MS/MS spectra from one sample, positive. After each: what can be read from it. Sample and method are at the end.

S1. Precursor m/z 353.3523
198.2206:2[C13H28N+] 207.0502:2 216.2333:4[C13H30NO+] 233.0671:2 309.3240:4[C20H41N2+ (C2H4O lost)] 310.3377:3 353.3507:100[C22H45N2O+ precursor]
Identity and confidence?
Ion C22H45N2O+, likely [M+H]+ of C22H44N2O; structure open. This scan alone may not settle the call. Estimated probability 0.73. RT = 8.4 min.
Possible structures (probability): 0.31 2-(2-heptadecyl-4,5-dihydroimidazol-1-yl)ethanol, CCCCCCCCCCCCCCCCCC1=NCCN1CCO as [M+H]+; 0.03 CCCCCCCCCCCCCCCC1=NCC[N+]1(CC)CCO as [M]+; 0.66 none of these

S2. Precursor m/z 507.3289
127.0357:2 144.0794:2 171.0638:3[C8H11O4+] 199.0934:1 200.0995:2 243.1189:2[C19H15+] 381.1920:2[C20H29O7+] 421.2212:5[C23H33O7+ (C6H14 lost)] 507.3284:100[C29H47O7+ precursor]
Best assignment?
Likely CCCCCCCC(=O)OC1CCC2(C)OC2C(O)C2=C(C)C(=O)OC2(OC)CC(C)=CCCC1C (C29H46O7, [M+H]+). This scan alone may not settle the call. Estimated probability 0.75. RT = 8.2 min.
Possible structures for C29H46O7 [M+H]+ (probability): 0.75 CCCCCCCC(=O)OC1CCC2(C)OC2C(O)C2=C(C)C(=O)OC2(OC)CC(C)=CCCC1C; 0.25 none of these

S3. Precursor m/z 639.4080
186.0812:1 271.1472:1 553.2966:1[C27H46NaO10+ (C6H14 lost)] 639.4088:100[C33H60NaO10+ precursor]
Identity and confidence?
Tentative composition C33H60NaO10+. This scan alone may not settle the call. Estimated probability 0.74. RT = 8.2 min

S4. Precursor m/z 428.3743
309.2778:100[C20H37O2+] 310.2809:23 428.3721:11[C25H50NO4+ precursor]
Best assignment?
Tentatively CCCCCCCCC=CCCCCCCCC(=O)OCC[N+](C)(CCO)CCO or a related isomer (C25H50NO4, [M]+). Estimated probability 0.59. RT = 8.1 min.
Possible structures for C25H50NO4 [M]+ (probability): 0.59 CCCCCCCCC=CCCCCCCCC(=O)OCC[N+](C)(CCO)CCO; 0.41 none of these

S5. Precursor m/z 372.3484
283.2623:100[C18H35O2+ (C4H11NO lost)] 284.2655:17 310.3086:26[C20H40NO+ (C2H6O2 lost)] 311.3116:6 372.3454:7[C22H46NO3+ precursor]
What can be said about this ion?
Ion C22H46NO3+, likely [M+H]+ of C22H45NO3; structure open. Estimated probability 0.82. RT = 8.1 min.
Possible structures for C22H46NO3 [M]+ (probability): 0.11 2-hexadecanoyloxyethyl-(2-hydroxyethyl)-dimethylazanium, CCCCCCCCCCCCCCCC(=O)OCC[N+](C)(C)CCO; 0.89 none of these

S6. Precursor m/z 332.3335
91.0552:17[C7H7+] 240.2677:100[C16H34N+ (C7H8 lost)] 241.2702:13 332.3305:92[C23H42N+ precursor]
What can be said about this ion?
Tentatively dodecyl-[(4-ethylphenyl)methyl]-dimethylazanium, CCCCCCCCCCCC[N+](C)(C)Cc1ccc(CC)cc1 or a related isomer (C23H42N, [M]+). This scan alone may not settle the call. Estimated probability 0.53. RT = 8.2 min.
Possible structures for C23H42N [M]+ (probability): 0.53 dodecyl-[(4-ethylphenyl)methyl]-dimethylazanium, CCCCCCCCCCCC[N+](C)(C)Cc1ccc(CC)cc1; 0.47 none of these

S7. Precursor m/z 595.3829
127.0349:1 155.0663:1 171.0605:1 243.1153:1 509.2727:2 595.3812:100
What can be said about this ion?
Composition C33H55O9+; not identified further. RT = 8.2 min

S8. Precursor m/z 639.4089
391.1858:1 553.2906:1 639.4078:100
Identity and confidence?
Tentative composition C33H60NaO10+. This scan alone may not settle the call. RT = 8.2 min

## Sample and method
Study organism: Homo sapiens
Acquired on: maXis
Preparation in this study: Dust extracts analysed by reversed-phase LC on a Bruker maXis QTOF, positive mode data-dependent MS/MS, m/z 50-2000, 16 min gradient.
Health: asthma
Material: child mattress dust
Project: Mattress Dust
Accession: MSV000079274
